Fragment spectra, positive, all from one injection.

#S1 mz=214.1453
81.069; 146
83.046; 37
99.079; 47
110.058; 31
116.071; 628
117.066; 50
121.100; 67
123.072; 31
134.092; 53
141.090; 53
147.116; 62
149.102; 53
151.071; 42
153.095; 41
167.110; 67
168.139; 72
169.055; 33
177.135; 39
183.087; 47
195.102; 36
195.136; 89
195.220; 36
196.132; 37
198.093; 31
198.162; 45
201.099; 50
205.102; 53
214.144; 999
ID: Ion C11H20NO3+, likely [M+H]+ of C11H19NO3; structure open. It comes off at 3.5 min.
Fragment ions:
  m/z 214.144 C11H20NO3+ precursor
  m/z 196.132 C11H18NO2+
  m/z 168.139 C10H18NO+
  m/z 141.090 C8H13O2+
  m/z 121.100 C9H13+
  m/z 116.071 C5H10NO2+
  m/z 110.058 C6H8NO+
  m/z 99.079 C6H11O+
  m/z 81.069 C6H9+

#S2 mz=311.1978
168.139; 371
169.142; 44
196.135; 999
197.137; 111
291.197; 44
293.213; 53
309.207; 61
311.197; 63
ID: Ion C16H27N2O4+, likely [M+H]+ of C16H26N2O4; structure open. Class: Carboxylic acids and derivatives. It comes off at 3.6 min.
Fragment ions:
  m/z 311.197 C16H27N2O4+ precursor
  m/z 196.135 C11H18NO2+
  m/z 168.139 C10H18NO+
Candidates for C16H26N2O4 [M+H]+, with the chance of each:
  CC(C)(C)CC(=O)N1CCCC1C(=O)N1CCC(C(=O)O)C1 (0.13)
  CCCCCC(=O)N1CCCC1C(=O)N1CCCC1C(=O)O (in silico) (0.06)
  not listed (0.81)

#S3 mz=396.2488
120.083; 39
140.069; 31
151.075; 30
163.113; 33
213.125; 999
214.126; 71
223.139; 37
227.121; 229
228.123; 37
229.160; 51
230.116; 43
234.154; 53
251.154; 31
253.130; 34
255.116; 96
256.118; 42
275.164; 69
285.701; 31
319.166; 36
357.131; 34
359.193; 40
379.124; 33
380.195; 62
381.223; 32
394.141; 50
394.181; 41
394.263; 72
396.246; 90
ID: Ion C20H34N3O5+, likely [M+H]+ of C20H33N3O5; structure open. A better scan would help confirm this. It comes off at 3.6 min.
Fragment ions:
  m/z 396.246 C20H34N3O5+ precursor
  m/z 275.164 C17H23O3+
  m/z 229.160 C16H21O+
  m/z 213.125 C10H17N2O3+

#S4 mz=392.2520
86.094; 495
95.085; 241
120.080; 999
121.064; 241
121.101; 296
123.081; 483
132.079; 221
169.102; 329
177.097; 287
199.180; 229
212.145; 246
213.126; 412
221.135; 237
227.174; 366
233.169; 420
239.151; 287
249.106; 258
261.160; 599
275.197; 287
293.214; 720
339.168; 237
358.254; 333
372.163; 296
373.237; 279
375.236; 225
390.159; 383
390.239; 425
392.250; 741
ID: Ion C21H34N3O4+, likely [M+H]+ of C21H33N3O4; structure open. A better scan would help confirm this. It comes off at 3.7 min.
Fragment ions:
  m/z 392.250 C21H34N3O4+ precursor
  m/z 293.214 C18H29O3+
  m/z 275.197 C13H27N2O4+
  m/z 261.160 C15H21N2O2+
  m/z 227.174 C12H23N2O2+
  m/z 212.145 C15H18N+
  m/z 199.180 C11H23N2O+
  m/z 169.102 C13H13+
  m/z 132.079 C9H10N+
  m/z 123.081 C8H11O+
  m/z 121.101 C9H13+
  m/z 121.064 C8H9O+
  m/z 120.080 C8H10N+
  m/z 95.085 C7H11+
Candidates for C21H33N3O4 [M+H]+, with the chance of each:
  Phe-Leu-Leu, CC(C)CC(NC(=O)C(CC(C)C)NC(=O)C(N)Cc1ccccc1)C(=O)O (0.06)
  Phe-Ile-Leu, CCC(C)C(NC(=O)C(N)Cc1ccccc1)C(=O)NC(CC(C)C)C(=O)O (0.04)
  not listed (0.90)

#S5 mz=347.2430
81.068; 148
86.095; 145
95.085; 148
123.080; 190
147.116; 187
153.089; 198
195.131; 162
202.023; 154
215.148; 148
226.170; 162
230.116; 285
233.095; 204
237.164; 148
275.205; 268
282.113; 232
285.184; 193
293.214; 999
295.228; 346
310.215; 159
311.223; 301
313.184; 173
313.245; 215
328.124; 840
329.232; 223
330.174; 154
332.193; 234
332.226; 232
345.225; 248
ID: Mass differences fit H2O to 329.232, 2 H2O to 311.223. Small ions: 86.095 C5H12N+. No confident formula. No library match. It comes off at 3.7 min.

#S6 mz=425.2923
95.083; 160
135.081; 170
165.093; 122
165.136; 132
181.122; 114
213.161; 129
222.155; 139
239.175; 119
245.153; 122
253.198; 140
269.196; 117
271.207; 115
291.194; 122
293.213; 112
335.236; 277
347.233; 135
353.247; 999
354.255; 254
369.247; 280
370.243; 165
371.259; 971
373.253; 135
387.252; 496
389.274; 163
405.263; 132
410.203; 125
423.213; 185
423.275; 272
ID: Best ion formula, uncertain: C24H41O6+. It comes off at 3.7 min.

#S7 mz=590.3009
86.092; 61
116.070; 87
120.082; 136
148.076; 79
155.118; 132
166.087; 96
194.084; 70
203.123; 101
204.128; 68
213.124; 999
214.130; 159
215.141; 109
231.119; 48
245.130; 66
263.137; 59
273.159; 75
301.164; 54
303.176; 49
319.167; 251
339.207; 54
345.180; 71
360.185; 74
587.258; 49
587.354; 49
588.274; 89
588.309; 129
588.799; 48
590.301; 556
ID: Ion C29H44N5O6S+, likely [M+H]+ of C29H43N5O6S; structure open. Class: Polypeptides. A better scan would help confirm this. It comes off at 3.7 min.
Fragment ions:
  m/z 590.301 C29H44N5O6S+ precursor
  m/z 273.159 C16H21N2O2+
  m/z 213.124 C10H17N2O3+
  m/z 204.128 C7H18N5S+
  m/z 203.123 C9H19N2OS+
  m/z 194.084 C7H16NO3S+
  m/z 166.087 C9H12NO2+
  m/z 155.118 C8H15N2O+
  m/z 148.076 C9H10NO+
  m/z 120.082 C8H10N+
  m/z 116.070 C5H10NO2+
Candidates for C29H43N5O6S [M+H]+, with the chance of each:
  CSCCC(NC(=O)C(N)C(C)C)C(=O)NC(Cc1ccccc1)C(=O)N1CCCC1C(=O)N1CCCC1C(=O)O (in silico) (0.16)
  not listed (0.84)

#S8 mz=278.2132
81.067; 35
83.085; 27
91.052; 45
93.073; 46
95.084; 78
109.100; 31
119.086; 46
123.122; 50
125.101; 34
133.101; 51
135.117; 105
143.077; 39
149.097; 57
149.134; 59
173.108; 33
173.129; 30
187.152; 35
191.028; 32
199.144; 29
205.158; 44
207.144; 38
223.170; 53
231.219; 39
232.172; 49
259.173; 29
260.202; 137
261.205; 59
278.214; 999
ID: Best ion formula, uncertain: C17H28NO2+. It comes off at 3.7 min.

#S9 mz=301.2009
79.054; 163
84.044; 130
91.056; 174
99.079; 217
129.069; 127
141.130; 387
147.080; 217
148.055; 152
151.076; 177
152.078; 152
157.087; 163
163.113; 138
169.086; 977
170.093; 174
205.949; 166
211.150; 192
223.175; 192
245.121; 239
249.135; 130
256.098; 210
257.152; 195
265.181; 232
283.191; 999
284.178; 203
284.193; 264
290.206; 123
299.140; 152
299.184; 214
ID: Best ion formula, uncertain: C16H29O5+. It comes off at 3.7 min.

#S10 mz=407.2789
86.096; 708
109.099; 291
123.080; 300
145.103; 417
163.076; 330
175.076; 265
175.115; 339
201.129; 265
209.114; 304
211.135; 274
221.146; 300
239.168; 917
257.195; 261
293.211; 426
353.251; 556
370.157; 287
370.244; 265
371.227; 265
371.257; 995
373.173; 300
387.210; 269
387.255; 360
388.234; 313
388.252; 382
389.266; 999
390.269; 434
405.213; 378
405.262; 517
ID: Mass differences fit H2O to 389.266, 2 H2O to 371.257. Small ions: 86.096 C5H12N+. No confident formula. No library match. It comes off at 3.8 min.

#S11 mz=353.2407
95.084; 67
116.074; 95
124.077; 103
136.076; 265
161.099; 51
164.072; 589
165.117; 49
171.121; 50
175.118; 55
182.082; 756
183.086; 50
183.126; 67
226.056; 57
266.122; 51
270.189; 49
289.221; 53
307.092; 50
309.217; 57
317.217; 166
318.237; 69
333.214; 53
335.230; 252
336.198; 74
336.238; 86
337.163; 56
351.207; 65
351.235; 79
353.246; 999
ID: Best ion formula, uncertain: C19H33N2O4+. A better scan would help confirm this. It comes off at 3.8 min.
Fragment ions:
  m/z 353.246 C19H33N2O4+ precursor
  m/z 335.230 C19H31N2O3+
  m/z 309.217 C17H29N2O3+
  m/z 182.082 C9H12NO3+
  m/z 164.072 C9H10NO2+
  m/z 136.076 C8H10NO+
  m/z 124.077 C7H10NO+
  m/z 95.084 C7H11+

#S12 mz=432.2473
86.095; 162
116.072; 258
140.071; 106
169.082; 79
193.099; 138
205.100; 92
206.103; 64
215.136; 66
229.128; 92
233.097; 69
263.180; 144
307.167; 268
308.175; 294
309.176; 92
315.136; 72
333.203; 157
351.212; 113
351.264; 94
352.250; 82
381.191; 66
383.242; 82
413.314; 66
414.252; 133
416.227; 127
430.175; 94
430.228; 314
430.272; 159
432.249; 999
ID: Small ions: 116.072 C5H10NO2+, 86.095 C5H12N+. No confident formula. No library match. It comes off at 3.8 min.

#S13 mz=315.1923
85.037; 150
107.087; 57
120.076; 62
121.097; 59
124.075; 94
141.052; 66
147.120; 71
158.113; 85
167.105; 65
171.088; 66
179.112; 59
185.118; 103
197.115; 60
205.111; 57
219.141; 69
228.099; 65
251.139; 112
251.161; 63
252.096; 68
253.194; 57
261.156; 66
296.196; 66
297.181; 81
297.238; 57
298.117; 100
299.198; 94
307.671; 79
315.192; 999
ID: Best ion formula, uncertain: C20H27O3+. A better scan would help confirm this. It comes off at 3.8 min.

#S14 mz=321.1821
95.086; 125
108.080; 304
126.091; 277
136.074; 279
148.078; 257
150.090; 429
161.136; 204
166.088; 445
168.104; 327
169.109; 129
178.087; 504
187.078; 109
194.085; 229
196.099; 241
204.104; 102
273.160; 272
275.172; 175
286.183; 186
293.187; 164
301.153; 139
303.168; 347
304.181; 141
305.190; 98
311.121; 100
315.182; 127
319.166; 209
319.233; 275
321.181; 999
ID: Best ion formula, uncertain: C17H25N2O4+. It comes off at 3.8 min.
Fragment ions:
  m/z 321.181 C17H25N2O4+ precursor
  m/z 303.168 C17H23N2O3+
  m/z 293.187 C16H25N2O3+
  m/z 273.160 C16H21N2O2+
  m/z 196.099 C10H14NO3+
  m/z 178.087 C10H12NO2+
  m/z 166.088 C9H12NO2+
  m/z 150.090 C9H12NO+
  m/z 136.074 C8H10NO+
  m/z 126.091 C7H12NO+
  m/z 108.080 C7H10N+
  m/z 95.086 C7H11+

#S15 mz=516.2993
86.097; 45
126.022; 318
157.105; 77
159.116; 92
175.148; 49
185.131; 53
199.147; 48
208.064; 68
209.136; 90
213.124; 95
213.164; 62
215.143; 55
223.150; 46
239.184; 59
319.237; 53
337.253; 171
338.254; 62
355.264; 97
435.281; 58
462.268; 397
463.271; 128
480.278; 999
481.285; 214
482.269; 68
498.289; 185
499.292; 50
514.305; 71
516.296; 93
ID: [M+H]+ of C26H45NO7S; best candidate, uncertain: taurohyocholic acid, CC(CCC(=O)NCCS(=O)(=O)O)C1CCC2C3C(O)C(O)C4CC(O)CCC4(C)C3CCC12C. Class: Steroids and steroid derivatives. It comes off at 3.8 min.
Fragment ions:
  m/z 516.296 C26H46NO7S+ precursor
  m/z 498.289 C26H44NO6S+
  m/z 480.278 C26H42NO5S+
  m/z 462.268 C26H40NO4S+
  m/z 239.184 C15H27S+
  m/z 215.143 C15H19O+
  m/z 213.164 C16H21+
  m/z 208.064 C7H14NO4S+
  m/z 199.147 C15H19+
  m/z 185.131 C14H17+
  m/z 175.148 C13H19+
  m/z 159.116 C12H15+
  m/z 157.105 C9H17S+
  m/z 126.022 C2H8NO3S+
  m/z 86.097 C5H12N+
Candidates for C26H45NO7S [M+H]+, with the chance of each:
  taurohyocholic acid, CC(CCC(=O)NCCS(=O)(=O)O)C1CCC2C3C(O)C(O)C4CC(O)CCC4(C)C3CCC12C (0.54)
  CC(CCC(=O)NCCS(=O)(=O)O)C1CCC2C3CC(O)C4CC(O)CCC4(C)C3CC(O)C12C (0.07)
  CC(CCC(=O)NCCS(=O)(=O)O)C1CCC2C3(O)CCC4CC(O)CCC4(C)C3CC(O)C12C (0.05)
  not listed (0.34)

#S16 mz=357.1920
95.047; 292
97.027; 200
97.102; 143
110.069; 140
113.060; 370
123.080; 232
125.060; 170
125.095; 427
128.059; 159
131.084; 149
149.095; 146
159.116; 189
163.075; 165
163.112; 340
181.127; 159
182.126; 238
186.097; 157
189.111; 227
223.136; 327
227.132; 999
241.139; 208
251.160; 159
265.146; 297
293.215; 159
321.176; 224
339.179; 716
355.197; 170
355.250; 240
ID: Mass differences fit H2O to 339.179. Small ions: 97.102 C7H13+. Tentative formulas, best first: C19H25N4O3+ (score 0.40, explains 75%). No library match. It comes off at 3.8 min.

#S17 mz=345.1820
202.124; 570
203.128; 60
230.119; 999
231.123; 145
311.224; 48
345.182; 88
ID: Ion C19H25N2O4+, likely [M+H]+ of C19H24N2O4; structure open. It comes off at 3.8 min.
Fragment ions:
  m/z 345.182 C19H25N2O4+ precursor
  m/z 230.119 C14H16NO2+
  m/z 202.124 C13H16NO+
Candidates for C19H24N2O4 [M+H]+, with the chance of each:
  CC(C)C(NC(=O)C=Cc1ccccc1)C(=O)N1CCCC1C(=O)O (0.16)
  O=C(O)C1CCCN1C(=O)C1CCCN1C(=O)CCc1ccccc1 (in silico) (0.07)
  not listed (0.77)

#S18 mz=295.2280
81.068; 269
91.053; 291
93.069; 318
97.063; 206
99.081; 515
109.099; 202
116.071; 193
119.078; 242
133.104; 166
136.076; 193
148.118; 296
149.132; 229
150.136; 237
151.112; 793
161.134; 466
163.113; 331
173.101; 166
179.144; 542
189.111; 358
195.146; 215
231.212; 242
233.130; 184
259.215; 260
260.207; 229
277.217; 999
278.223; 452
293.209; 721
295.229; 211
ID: Composition C18H31O3+; not identified further. It comes off at 3.8 min.

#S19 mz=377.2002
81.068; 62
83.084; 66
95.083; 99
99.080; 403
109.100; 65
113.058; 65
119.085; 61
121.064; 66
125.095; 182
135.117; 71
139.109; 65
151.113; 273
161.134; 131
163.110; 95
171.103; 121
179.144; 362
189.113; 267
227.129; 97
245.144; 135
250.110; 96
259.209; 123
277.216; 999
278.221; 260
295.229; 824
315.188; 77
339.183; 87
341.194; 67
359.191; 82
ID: Small ions: 83.084 C6H11+. No confident formula. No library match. It comes off at 3.8 min.

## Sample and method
Species: Mus musculus
Acquired on: maXis
Extract: ethanol-water (9:1)
Material: feces
Method: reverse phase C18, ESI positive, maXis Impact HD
Time: 6 months
Strain: C57Bl/6
Genotype: Cd8a knockout
Health: NASH, obesity, CD8KO
Antibiotics: none
Treatment: high-fat diet
Title: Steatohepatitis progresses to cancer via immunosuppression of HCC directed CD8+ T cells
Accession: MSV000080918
